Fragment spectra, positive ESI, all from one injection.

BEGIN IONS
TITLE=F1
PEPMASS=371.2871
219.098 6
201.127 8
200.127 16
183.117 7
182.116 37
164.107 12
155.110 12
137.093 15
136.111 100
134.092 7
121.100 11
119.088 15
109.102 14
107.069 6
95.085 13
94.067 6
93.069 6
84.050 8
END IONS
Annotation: Tentative composition C20H39N2O4+. This scan alone may not settle the call. (p = 0.72). It comes off at 470 s.
Peak formulas, by exact mass: 93.069: C7H9+; 95.085: C7H11+; 107.069: C4H11O3+; 109.102: C8H13+; 121.100: C9H13+; 136.111: C9H14N+; 164.107: C10H14NO+; 182.116: C10H16NO2+; 200.127: C10H18NO3+; 201.127: C14H17O+

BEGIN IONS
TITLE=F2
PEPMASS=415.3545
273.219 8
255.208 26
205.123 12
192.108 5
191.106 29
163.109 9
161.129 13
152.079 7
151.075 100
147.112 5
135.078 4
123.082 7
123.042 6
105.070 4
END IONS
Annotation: Tentative composition C28H47O2+. Class: Prenol lipids. (p = 0.87). It comes off at 544 s.
Candidates for C28H46O2 [M+H]+, with the chance of each: CC(C)=CCCC(C)CCCC(C)CCCC1(C)CCc2cc(O)c(C)c(C)c2O1 27%; CC(C)=CCCC(C)CCCC(C)CCCC1(C)CCc2c(C)c(O)cc(C)c2O1 13%; something else 60%
Peak formulas, by exact mass: 105.070: C8H9+; 123.042: C7H7O2+; 135.078: C9H11O+; 151.075: C9H11O2+; 191.106: C12H15O2+; 205.123: C13H17O2+; 255.208: C19H27+; 273.219: C19H29O+

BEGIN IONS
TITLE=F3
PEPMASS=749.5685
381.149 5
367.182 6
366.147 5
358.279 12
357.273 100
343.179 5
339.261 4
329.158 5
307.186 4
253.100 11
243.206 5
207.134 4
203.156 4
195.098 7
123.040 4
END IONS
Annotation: Tentative composition C48H77O6+. This scan alone may not settle the call. Some main peaks are unassigned, so the spectrum may be mixed. It comes off at 548 s.

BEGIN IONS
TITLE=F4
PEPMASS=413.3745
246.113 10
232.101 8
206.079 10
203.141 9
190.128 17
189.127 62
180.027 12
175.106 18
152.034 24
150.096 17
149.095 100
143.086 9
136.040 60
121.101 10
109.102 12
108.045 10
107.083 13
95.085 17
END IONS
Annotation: Tentative composition C29H49O+. It comes off at 501 s.

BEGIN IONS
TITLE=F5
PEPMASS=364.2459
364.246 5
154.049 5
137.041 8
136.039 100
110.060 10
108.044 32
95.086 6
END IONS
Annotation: [M+H]+ of C21H33NO4; probably 2-hydroxy-5-(tetradecanoylamino)benzoic acid, CCCCCCCCCCCCCC(=O)Nc1ccc(O)c(C(=O)O)c1 or a near isomer. Class: Benzene and substituted derivatives. (p = 0.77). It comes off at 482 s.
Candidates for C21H33NO4 [M+H]+, with the chance of each: 2-hydroxy-5-(tetradecanoylamino)benzoic acid, CCCCCCCCCCCCCC(=O)Nc1ccc(O)c(C(=O)O)c1 77%; something else 23%
Peak formulas, by exact mass: 95.086: C7H11+; 108.044: C6H6NO+; 110.060: C6H8NO+; 136.039: C7H6NO2+; 154.049: C7H8NO3+; 364.246: C21H34NO4+ (precursor)

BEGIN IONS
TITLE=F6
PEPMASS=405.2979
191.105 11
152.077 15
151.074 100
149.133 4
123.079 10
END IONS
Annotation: [M+H]+ of C25H40O4; a weak lead is 11'-Carboxy-gamma-chromanol, Cc1c(O)cc2c(c1C)OC(C)(CCCC(C)CCCC(C)CCC(=O)O)CC2 or something close to it. (p = 0.66). It comes off at 477 s.
Candidates for C25H40O4 [M+H]+, with the chance of each: 11'-Carboxy-gamma-chromanol, Cc1c(O)cc2c(c1C)OC(C)(CCCC(C)CCCC(C)CCC(=O)O)CC2 66%; something else 34%
Peak formulas, by exact mass: 123.079: C8H11O+; 149.133: C11H17+; 151.074: C9H11O2+; 191.105: C12H15O2+

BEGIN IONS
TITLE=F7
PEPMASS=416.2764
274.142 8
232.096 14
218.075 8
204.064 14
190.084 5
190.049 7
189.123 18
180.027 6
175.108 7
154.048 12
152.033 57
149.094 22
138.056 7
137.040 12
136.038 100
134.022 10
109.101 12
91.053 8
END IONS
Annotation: C25H38NO4+; most likely C25H37NO4 as [M+H]+. No structure assigned. Class: Benzene and substituted derivatives. This scan alone may not settle the call. (p = 0.88). It comes off at 500 s.
Peak formulas, by exact mass: 91.053: C7H7+; 109.101: C8H13+; 134.022: C7H4NO2+; 136.038: C7H6NO2+; 152.033: C7H6NO3+; 154.048: C7H8NO3+; 180.027: C8H6NO4+; 190.049: C10H8NO3+; 190.084: C11H12NO2+; 204.064: C11H10NO3+; 232.096: C13H14NO3+; 274.142: C16H20NO3+

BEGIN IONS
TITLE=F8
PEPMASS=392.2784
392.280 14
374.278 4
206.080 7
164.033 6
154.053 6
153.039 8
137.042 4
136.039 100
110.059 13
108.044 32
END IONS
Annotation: C23H38NO4+; most likely C23H37NO4 as [M+H]+. No structure assigned. (p = 0.78). It comes off at 517 s.
Peak formulas, by exact mass: 108.044: C6H6NO+; 110.059: C6H8NO+; 136.039: C7H6NO2+; 164.033: C8H6NO3+; 206.080: C11H12NO3+; 392.280: C23H38NO4+ (precursor)

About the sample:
Acquired on: maXis
Study design: Fecal sample LC-MS/MS data from patients with varying inflammatory bowel disease severity.
Run type: blank
Study: IBD Severity
